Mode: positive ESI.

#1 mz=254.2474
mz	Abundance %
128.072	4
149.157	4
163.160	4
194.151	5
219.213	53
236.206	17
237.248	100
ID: The ion is C16H32NO+. This scan alone may not settle the call. Some main peaks are unassigned, so the spectrum may be mixed. It comes off at 4766 s.

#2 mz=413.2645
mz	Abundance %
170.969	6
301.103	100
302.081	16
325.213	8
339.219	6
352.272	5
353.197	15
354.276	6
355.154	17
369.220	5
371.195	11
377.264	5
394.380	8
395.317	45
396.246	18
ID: Ion formula probably C24H38NaO4+. This scan alone may not settle the call. It comes off at 4768 s.

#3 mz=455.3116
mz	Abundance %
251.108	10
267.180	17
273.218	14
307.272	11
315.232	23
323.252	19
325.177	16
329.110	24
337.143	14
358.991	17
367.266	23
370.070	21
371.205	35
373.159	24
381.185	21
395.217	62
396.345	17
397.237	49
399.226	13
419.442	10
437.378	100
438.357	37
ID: Ion formula probably C27H44NaO4+. This ion alone may not settle the call. It comes off at 4771 s.

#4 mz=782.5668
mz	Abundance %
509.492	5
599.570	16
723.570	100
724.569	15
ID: Likely the lipid PC 34:1 (C42H82NO8P, [M+Na]+). This scan alone may not settle the call. Confidence 0.89. It comes off at 4774 s.
Fragment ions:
m/z 723.570 C41H81NaO6P+ loss of CHNO2
m/z 509.492 C33H65O3+

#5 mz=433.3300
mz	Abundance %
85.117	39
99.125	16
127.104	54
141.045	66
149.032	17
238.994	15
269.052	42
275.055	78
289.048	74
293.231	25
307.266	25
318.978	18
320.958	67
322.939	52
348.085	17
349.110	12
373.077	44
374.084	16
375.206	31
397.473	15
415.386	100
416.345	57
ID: Ion formula probably C27H45O4+. This scan alone may not settle the call. Some main peaks are unassigned, so the spectrum may be mixed. It comes off at 4780 s.

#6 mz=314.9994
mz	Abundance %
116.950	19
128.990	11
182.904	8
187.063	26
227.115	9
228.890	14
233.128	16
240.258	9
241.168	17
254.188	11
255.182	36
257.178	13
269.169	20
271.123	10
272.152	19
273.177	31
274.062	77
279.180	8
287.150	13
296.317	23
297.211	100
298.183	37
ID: Reads as inorganic or metal-containing ion. This scan alone may not settle the call. Confidence 0.78. It comes off at 4784 s.

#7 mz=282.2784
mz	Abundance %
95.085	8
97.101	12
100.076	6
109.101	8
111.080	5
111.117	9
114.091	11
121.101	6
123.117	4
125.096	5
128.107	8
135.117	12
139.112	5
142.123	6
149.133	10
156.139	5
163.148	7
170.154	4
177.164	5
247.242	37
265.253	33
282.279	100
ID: A weak lead: FA 18:1 amide, C18H35NO, [M+H]+. Confidence 0.61. It comes off at 4785 s.
Fragment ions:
m/z 282.279 precursor
m/z 265.253 C18H33O+ loss of NH3
m/z 247.242 C18H31+ loss of H2O + NH3
m/z 170.154 C10H20NO+
m/z 156.139 C9H18NO+
m/z 149.133 C11H17+
m/z 142.123 C8H16NO+
m/z 139.112 C9H15O+
m/z 135.117 C10H15+
m/z 128.107 C7H14NO+
m/z 125.096 C8H13O+
m/z 123.117 C9H15+
m/z 121.101 C9H13+
m/z 114.091 C6H12NO+
m/z 111.117 C8H15+
m/z 111.080 C7H11O+
m/z 109.101 C8H13+
m/z 100.076 C5H10NO+
m/z 97.101 C7H13+
m/z 95.085 C7H11+

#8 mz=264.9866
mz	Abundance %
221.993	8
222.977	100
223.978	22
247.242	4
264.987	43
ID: Tentative formulas, best first: C4H11O9P2+ 0.10. Losses from the precursor: C2H2O to 222.977. It comes off at 4790 s.

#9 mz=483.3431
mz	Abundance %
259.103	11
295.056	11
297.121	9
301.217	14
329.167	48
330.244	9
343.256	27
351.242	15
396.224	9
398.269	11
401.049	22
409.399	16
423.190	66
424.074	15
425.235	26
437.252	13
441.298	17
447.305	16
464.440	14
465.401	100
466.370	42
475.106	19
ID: The ion is C29H48NaO4+. This scan alone may not settle the call. It comes off at 4792 s.

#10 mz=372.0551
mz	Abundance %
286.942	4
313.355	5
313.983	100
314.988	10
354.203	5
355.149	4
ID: Reads as inorganic or metal-containing ion. This scan alone may not settle the call. Confidence 0.78. It comes off at 4796 s.

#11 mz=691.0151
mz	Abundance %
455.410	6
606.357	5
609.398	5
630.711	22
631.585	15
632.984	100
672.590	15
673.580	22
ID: Reads as inorganic or metal-containing ion. Confidence 0.65. It comes off at 4797 s.

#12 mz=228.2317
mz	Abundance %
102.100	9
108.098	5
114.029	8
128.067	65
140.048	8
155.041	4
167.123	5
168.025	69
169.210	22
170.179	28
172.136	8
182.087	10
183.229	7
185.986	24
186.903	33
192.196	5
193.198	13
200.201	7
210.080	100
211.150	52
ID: Ion formula probably C14H30NO+. This scan alone may not settle the call. Some main peaks are unassigned, so the spectrum may be mixed. It comes off at 4807 s.

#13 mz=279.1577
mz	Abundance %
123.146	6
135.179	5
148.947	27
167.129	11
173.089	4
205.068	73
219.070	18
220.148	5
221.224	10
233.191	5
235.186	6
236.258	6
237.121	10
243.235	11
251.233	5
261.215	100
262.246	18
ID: The ion is C16H23O4+. This scan alone may not settle the call. Some main peaks are unassigned, so the spectrum may be mixed. It comes off at 4810 s.

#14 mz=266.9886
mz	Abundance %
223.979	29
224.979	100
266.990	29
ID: Reads as inorganic or metal-containing ion. Confidence 0.80. It comes off at 4815 s.

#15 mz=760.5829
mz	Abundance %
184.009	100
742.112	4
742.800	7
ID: Ion formula probably C42H83NO8P+. It comes off at 4817 s.

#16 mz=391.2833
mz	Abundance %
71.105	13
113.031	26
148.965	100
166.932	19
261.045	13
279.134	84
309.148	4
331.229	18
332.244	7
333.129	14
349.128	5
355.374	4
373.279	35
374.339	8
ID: The ion is C24H39O4+. This scan alone may not settle the call. Some main peaks are unassigned, so the spectrum may be mixed. It comes off at 4820 s.

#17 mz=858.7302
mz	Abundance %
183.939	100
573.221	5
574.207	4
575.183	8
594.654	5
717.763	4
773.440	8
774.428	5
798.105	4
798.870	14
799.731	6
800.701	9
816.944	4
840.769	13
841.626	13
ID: Ion formula probably C50H101NO7P+. This ion alone may not settle the call. Some main peaks are unassigned, so the spectrum may be mixed. It comes off at 4821 s.

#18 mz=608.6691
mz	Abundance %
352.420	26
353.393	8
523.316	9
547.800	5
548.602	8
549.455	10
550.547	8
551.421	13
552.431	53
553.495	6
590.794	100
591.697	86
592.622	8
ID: Reads as inorganic or metal-containing ion. Confidence 0.80. It comes off at 4824 s.

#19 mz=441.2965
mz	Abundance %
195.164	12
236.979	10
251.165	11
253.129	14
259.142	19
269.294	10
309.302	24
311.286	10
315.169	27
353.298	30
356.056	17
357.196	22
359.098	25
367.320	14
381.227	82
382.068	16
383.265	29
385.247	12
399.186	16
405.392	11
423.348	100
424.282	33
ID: Ion formula probably C26H42NaO4+. This ion alone may not settle the call. It comes off at 4825 s.

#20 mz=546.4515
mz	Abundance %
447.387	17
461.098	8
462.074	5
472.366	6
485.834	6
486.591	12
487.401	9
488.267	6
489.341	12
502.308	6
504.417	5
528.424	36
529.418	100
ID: Ion formula probably C34H60NO4+. This scan alone may not settle the call. It comes off at 4826 s.

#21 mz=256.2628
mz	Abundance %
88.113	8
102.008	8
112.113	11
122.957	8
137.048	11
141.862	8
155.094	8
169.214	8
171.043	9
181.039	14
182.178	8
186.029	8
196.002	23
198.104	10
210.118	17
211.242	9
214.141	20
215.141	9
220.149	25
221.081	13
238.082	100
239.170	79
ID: Ion formula probably C16H34NO+. Some main peaks are unassigned, so the spectrum may be mixed. It comes off at 4830 s.

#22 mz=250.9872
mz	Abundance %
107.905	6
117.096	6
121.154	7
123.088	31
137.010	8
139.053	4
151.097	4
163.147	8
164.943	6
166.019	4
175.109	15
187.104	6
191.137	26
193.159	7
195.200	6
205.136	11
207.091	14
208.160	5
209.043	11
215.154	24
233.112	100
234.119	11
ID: Reads as inorganic or metal-containing ion. This scan alone may not settle the call. Confidence 0.78. It comes off at 4831 s.

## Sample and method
Organism or sample type: Homo sapiens
Mass spectrometer: LTQ Orbitrap Velos
Method: lipidomics, positive mode
Treatment: mock infection
Time: 12 hours
Material: Calu-3 2B4 cells
Study: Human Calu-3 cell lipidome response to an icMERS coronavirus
